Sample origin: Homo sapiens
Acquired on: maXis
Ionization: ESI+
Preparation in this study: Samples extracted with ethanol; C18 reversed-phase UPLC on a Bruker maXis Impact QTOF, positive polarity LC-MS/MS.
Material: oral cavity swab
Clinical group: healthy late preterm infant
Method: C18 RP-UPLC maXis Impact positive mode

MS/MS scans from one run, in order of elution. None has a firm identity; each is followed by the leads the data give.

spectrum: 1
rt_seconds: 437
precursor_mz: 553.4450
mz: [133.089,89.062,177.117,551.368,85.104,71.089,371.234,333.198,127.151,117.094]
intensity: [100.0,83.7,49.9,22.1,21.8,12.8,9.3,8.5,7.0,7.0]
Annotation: Ion formula probably C28H61N2O8+. This ion alone may not settle the call.

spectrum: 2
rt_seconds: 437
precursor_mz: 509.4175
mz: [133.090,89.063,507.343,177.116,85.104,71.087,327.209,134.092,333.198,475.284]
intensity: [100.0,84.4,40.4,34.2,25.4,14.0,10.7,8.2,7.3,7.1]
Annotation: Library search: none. No confident formula. Fragments with one fitting formula: 71.087 C5H11+.

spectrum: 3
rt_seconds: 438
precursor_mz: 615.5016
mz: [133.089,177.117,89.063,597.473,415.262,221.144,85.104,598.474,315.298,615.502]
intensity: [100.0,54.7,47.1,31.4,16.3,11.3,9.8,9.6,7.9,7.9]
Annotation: Ion formula probably C37H68NaO5+. This spectrum alone may not be enough to confirm it. Some main peaks are unassigned, so the spectrum may be mixed.

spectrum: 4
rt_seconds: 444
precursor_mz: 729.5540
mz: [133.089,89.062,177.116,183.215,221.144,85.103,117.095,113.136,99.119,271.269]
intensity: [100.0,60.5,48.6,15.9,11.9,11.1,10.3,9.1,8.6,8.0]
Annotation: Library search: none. No confident formula. Fragments with one fitting formula: 99.119 C7H15+.

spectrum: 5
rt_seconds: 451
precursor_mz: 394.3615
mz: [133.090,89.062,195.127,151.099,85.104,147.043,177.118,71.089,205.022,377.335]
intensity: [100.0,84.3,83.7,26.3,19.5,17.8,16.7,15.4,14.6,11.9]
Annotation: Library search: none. No confident formula. Losses from the precursor: NH3 to 377.335.

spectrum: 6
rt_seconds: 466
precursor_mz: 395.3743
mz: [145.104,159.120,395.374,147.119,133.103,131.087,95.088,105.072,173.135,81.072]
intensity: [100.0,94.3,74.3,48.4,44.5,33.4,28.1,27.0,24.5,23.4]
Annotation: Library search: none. No confident formula.

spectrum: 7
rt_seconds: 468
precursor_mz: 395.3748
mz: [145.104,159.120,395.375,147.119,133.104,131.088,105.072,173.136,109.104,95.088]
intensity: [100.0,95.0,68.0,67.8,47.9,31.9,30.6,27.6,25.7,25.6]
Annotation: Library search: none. No confident formula. Fragments with one fitting formula: 95.088 C7H11+.

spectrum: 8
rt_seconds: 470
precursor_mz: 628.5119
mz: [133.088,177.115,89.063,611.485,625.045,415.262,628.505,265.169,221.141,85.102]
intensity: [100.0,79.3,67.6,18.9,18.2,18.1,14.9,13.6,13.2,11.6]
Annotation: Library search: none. No confident formula. Losses from the precursor: NH3 to 611.485. Fragments with one fitting formula: 85.102 C6H13+.

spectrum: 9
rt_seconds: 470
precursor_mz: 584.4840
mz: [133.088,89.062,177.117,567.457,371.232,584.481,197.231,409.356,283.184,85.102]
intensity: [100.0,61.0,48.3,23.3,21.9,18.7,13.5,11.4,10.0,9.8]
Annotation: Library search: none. No confident formula. Losses from the precursor: NH3 to 567.457. Fragments with one fitting formula: 89.062 C4H9O2+, 85.102 C6H13+.

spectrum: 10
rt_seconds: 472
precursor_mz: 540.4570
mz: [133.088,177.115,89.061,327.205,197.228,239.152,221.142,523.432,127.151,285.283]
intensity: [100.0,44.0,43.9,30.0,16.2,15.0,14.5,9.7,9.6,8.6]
ann: [null,null,null,null,"C14H29+",null,null,"C32H59O5+ loss of NH3",null,"C18H37O2+"]
Annotation: Ion formula probably C32H62NO5+. This scan alone may not settle the call.

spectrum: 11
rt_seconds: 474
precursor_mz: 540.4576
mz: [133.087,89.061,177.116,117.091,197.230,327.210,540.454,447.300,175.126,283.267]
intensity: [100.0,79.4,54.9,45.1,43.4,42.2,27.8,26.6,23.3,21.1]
ann: [null,null,null,"C6H13O2+",null,null,null,null,null,null]
Annotation: Ion formula probably C32H62NO5+. This scan alone may not settle the call.

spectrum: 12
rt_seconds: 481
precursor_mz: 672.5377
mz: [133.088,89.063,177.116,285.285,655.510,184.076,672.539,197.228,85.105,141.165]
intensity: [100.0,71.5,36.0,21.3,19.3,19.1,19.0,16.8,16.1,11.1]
ann: [null,null,null,null,"C38H71O8+ loss of NH3","C12H10NO+","C38H74NO8+ precursor","C14H29+",null,"C10H21+"]
Annotation: Ion formula probably C38H74NO8+. This scan alone may not settle the call.

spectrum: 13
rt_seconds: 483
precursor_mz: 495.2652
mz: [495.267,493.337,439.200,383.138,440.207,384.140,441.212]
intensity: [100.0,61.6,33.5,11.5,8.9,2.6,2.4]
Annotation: Ion formula C30H40O4P+; adduct and structure open. This scan alone may not settle the call.

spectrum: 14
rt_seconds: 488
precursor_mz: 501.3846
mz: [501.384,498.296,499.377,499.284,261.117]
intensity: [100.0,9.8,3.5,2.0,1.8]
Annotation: Ion formula probably C32H51O4+. The selected precursor is its M+2 isotope peak.

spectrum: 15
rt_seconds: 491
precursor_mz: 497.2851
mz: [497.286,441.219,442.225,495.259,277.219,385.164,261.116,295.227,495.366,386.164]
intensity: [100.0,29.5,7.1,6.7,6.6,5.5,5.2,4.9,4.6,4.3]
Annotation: Ion formula C28H43NaO4P+; adduct and structure open. This ion alone may not settle the call.

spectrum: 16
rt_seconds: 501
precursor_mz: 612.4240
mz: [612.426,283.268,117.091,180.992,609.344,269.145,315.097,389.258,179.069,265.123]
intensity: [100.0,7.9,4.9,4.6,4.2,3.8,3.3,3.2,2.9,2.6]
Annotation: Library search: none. No confident formula.

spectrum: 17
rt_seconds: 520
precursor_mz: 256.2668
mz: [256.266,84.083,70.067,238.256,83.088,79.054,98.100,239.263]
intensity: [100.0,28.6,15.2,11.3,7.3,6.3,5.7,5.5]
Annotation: C16H34NO+; most likely C16H33NO as [M+H]+. No structure assigned.

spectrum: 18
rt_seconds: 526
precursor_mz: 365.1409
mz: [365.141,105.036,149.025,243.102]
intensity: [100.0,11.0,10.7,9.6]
ann: ["C20H22NaO5+ precursor","C7H5O+","C8H5O3+",null]
Annotation: Ion formula probably C20H22NaO5+. This scan alone may not settle the call.

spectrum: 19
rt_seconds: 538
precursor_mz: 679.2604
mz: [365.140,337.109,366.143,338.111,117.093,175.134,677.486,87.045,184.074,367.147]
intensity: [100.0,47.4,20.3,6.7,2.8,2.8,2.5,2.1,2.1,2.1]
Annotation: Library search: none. Ranked ion formulas (unconfirmed): C33H43O15+ 0.48.

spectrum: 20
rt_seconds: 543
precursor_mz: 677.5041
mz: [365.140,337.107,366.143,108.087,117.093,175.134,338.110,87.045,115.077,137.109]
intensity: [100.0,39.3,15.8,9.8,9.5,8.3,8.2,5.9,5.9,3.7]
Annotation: Ion formula probably C37H70N2NaO7+. This scan alone may not settle the call.

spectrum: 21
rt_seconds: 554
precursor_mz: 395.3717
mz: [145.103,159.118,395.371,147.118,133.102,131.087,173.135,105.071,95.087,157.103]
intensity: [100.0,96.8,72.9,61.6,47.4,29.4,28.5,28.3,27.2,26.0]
ann: ["C11H13+","C12H15+","C29H47+ precursor","C11H15+","C10H13+","C10H11+","C13H17+","C8H9+","C7H11+","C12H13+"]
Annotation: Ion formula probably C29H47+. Class: Steroids and steroid derivatives. This scan alone may not settle the call.
Possible structures (probability): Ikshusterol, CCC(CCC(C)C1CCC2C3C(O)C=C4CC(O)CCC4(C)C3CCC12C)C(C)C as [M+H-2H2O]+ 0.15; Stigmast-4-ene-3,6-diol, CCC(CCC(C)C1CCC2C3CC(O)C4=CC(O)CCC4(C)C3CCC12C)C(C)C as [M+H-2H2O]+ 0.04; CCC(CCC(C)C1CCC2C3C=CC4=CC=CCC4(C)C3CCC12C)C(C)C as [M+H]+ 0.03; other 0.78

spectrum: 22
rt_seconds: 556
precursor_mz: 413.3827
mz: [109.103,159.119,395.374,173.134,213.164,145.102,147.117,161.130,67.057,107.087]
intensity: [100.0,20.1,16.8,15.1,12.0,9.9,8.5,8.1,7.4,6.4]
ann: ["C8H13+",null,null,"C13H17+","C16H21+","C11H13+","C11H15+",null,null,"C8H11+"]
Annotation: Ion formula C29H49O+; adduct and structure open. Class: Steroids and steroid derivatives. This scan alone may not settle the call.

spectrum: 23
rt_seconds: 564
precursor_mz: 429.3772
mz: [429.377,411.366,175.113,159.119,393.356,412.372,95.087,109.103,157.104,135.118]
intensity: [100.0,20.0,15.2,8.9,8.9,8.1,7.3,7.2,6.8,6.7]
ann: ["C29H49O2+ precursor","C29H47O+ loss of H2O","C12H15O+","C12H15+","C29H45+ loss of 2 H2O",null,"C7H11+","C8H13+",null,"C10H15+"]
Annotation: [M+H]+ of C29H48O2; a weak lead is CCC(CCC(C)C1CCC2C3C(=O)C=C4CC(O)CCC4(C)C3CCC12C)C(C)C or something close to it. Class: Steroids and steroid derivatives.
Possible structures for C29H48O2 [M+H]+ (probability): CCC(CCC(C)C1CCC2C3C(=O)C=C4CC(O)CCC4(C)C3CCC12C)C(C)C 0.24; 6alpha-hydroxystigmast-4-en-3-one, CCC(CCC(C)C1CCC2C3CC(O)C4=CC(=O)CCC4(C)C3CCC12C)C(C)C 0.10; CCC(CCC(C)C1CCC2C3C(C=O)=C4CC(O)CCC4(C)C3CCC12C)C(C)C 0.05; other 0.61

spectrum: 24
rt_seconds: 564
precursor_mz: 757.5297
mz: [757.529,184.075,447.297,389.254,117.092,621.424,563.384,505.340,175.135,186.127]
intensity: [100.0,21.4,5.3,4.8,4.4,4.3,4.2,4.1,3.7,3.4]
ann: ["C42H75N2NaO6P+ precursor",null,null,null,"C6H13O2+",null,null,null,null,null]
Annotation: Ion formula probably C42H75N2NaO6P+. This ion alone may not settle the call.

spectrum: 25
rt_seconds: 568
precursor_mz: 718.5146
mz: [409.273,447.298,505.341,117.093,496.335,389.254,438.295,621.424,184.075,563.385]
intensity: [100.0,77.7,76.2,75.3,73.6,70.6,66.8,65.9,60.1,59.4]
ann: [null,null,null,"C6H13O2+",null,null,"C21H45NO6P+","C36H62O6P+ loss of C6H11N",null,"C33H56O5P+ loss of C9H17NO"]
Annotation: Ion formula probably C42H73NO6P+. This ion alone may not settle the call.

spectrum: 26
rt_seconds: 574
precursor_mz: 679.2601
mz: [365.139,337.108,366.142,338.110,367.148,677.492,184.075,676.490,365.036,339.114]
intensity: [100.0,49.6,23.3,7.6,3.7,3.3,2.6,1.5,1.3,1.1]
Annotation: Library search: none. Ranked ion formulas (unconfirmed): C33H43O15+ 0.38.

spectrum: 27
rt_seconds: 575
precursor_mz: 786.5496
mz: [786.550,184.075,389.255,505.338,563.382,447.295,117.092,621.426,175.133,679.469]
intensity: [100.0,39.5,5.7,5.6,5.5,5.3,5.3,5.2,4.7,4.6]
ann: ["C44H78NNaO7P+ precursor",null,null,null,null,null,"C6H13O2+",null,"C9H19O3+",null]
Annotation: Ion formula probably C44H78NNaO7P+. This ion alone may not settle the call.

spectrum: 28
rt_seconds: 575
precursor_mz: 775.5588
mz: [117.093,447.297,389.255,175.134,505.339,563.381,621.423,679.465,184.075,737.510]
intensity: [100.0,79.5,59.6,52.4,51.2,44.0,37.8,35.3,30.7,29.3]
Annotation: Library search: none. No confident formula.

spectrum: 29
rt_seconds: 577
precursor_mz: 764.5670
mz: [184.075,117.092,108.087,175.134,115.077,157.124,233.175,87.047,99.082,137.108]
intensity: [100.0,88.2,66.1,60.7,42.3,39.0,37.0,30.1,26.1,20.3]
ann: [null,"C6H13O2+",null,"C9H19O3+","C6H11O2+","C9H17O2+","C12H25O4+",null,"C6H11O+",null]
Annotation: Tentatively the lipid PC O-36:6 (C44H78NO7P, [M+H]+). This scan alone may not settle the call.

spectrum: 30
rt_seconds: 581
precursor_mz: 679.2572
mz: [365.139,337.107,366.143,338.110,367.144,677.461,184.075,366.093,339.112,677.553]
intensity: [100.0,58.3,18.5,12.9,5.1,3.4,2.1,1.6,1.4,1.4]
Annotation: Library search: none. Ranked ion formulas (unconfirmed): C31H44NaO15+ 0.09.
